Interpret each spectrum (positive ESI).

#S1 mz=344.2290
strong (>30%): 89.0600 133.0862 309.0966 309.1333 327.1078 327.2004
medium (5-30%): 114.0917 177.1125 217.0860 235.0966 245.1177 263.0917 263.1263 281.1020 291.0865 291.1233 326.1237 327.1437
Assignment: By mass alone: 133.0862 C6H13O3+, 114.0917 C6H12NO+, 89.0600 C4H9O2+. Possible markers: 133.0862 (polyethylene glycol unit), 89.0600 (polyethylene glycol unit). RT 3.3 min.

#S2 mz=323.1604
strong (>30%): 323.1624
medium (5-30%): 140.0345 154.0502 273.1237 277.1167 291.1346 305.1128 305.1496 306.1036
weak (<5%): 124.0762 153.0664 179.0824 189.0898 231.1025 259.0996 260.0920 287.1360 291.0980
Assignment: By mass alone: 154.0502 C7H8NO3+, 153.0664 C7H9N2O2+, 140.0345 C6H6NO3+, 124.0762 C7H10NO+. RT 3.2 min.

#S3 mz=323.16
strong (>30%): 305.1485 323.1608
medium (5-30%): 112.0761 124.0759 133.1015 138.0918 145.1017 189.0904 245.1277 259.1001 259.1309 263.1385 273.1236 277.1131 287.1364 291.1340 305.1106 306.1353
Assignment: By mass alone: 145.1017 C11H13+, 138.0918 C8H12NO+, 133.1015 C10H13+, 124.0759 C7H10NO+, 112.0761 C6H10NO+. RT 3.6 min.

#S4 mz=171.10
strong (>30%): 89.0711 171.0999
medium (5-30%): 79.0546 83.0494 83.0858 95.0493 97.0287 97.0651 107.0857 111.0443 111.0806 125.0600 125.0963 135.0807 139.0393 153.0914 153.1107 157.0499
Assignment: By mass alone: 125.0963 C8H13O+, 125.0600 C7H9O2+, 111.0806 C7H11O+, 111.0443 C6H7O2+, 107.0857 C8H11+, 97.0651 C6H9O+, 97.0287 C5H5O2+, 95.0493 C6H7O+, 83.0858 C6H11+, 83.0494 C5H7O+, 79.0546 C6H7+. RT 3.3 min.

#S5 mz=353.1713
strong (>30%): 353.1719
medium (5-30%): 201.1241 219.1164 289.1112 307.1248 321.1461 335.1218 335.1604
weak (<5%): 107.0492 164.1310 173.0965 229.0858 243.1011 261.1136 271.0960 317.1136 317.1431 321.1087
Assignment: By mass alone: 107.0492 C7H7O+. RT 3.2 min.

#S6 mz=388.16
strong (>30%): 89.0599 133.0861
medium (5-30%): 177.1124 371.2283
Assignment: By mass alone: 133.0861 C6H13O3+, 89.0599 C4H9O2+. Possible markers: 133.0861 (polyethylene glycol unit), 89.0599 (polyethylene glycol unit). RT 3.5 min.

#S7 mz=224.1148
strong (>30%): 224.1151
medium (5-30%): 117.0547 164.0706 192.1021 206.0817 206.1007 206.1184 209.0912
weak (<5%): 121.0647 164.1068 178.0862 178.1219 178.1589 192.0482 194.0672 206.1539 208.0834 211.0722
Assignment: By mass alone: 117.0547 C5H9O3+. RT 3.4 min.

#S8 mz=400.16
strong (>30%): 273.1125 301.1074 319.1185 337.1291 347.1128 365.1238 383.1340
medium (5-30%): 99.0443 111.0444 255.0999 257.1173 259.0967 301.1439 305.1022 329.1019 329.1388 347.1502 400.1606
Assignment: By mass alone: 111.0444 C6H7O2+, 99.0443 C5H7O2+. RT 3.6 min.

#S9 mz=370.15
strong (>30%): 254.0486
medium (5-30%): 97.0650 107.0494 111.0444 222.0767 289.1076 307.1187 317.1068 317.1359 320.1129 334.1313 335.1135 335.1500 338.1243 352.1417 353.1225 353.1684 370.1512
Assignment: By mass alone: 111.0444 C6H7O2+, 107.0494 C7H7O+, 97.0650 C6H9O+. RT 3.6 min.

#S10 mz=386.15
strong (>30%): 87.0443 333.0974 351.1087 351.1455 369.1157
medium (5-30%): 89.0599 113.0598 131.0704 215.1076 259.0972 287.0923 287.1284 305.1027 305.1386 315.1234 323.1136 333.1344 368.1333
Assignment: Likely calcium adduct ion: CaC16H28NO7+. RT 3.3 min.

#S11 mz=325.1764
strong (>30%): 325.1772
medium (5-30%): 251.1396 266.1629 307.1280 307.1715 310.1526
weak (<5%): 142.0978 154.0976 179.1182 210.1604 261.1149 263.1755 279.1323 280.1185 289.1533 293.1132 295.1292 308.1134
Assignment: By mass alone: 154.0976 C7H12N3O+, 142.0978 C6H12N3O+. RT 3.4 min.

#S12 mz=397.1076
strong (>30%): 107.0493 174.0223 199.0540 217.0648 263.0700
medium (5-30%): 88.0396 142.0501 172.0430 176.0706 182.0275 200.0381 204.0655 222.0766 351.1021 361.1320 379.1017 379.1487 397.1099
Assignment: By mass alone: 142.0501 C6H8NO3+, 107.0493 C7H7O+, 88.0396 C3H6NO2+. RT 3.2 min.

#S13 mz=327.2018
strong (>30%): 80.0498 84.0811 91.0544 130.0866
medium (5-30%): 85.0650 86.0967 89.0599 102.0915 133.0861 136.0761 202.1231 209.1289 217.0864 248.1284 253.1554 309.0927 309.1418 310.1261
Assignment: By mass alone: 136.0761 C8H10NO+, 133.0861 C6H13O3+, 130.0866 C6H12NO2+, 102.0915 C5H12NO+, 91.0544 C7H7+, 89.0599 C4H9O2+, 86.0967 C5H12N+, 85.0650 C5H9O+, 84.0811 C5H10N+, 80.0498 C5H6N+. Possible markers: 136.0761 (tyrosine immonium), 133.0861 (polyethylene glycol unit), 91.0544 (benzyl or tropylium). RT 3.3 min.

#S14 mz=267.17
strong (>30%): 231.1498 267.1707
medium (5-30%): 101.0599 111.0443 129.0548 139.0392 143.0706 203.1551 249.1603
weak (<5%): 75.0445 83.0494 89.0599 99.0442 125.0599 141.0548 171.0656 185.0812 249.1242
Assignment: By mass alone: 143.0706 C7H11O3+, 141.0548 C7H9O3+, 139.0392 C7H7O3+, 129.0548 C6H9O3+, 125.0599 C7H9O2+, 111.0443 C6H7O2+, 101.0599 C5H9O2+, 99.0442 C5H7O2+, 89.0599 C4H9O2+, 83.0494 C5H7O+, 75.0445 C3H7O2+. RT 3.6 min.

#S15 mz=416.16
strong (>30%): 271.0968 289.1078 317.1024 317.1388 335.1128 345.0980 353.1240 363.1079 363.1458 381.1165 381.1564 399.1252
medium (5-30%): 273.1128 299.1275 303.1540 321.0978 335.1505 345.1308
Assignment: No annotation. RT 3.2 min.

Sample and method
Source given for the study: environmental samples
Mass spectrometer: Q Exactive
Study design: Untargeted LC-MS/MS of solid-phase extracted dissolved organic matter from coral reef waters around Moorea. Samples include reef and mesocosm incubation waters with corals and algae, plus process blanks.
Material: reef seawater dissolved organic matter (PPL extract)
Extract: solid-phase extraction (PPL)
Setting: coral reef, Moorea
Project: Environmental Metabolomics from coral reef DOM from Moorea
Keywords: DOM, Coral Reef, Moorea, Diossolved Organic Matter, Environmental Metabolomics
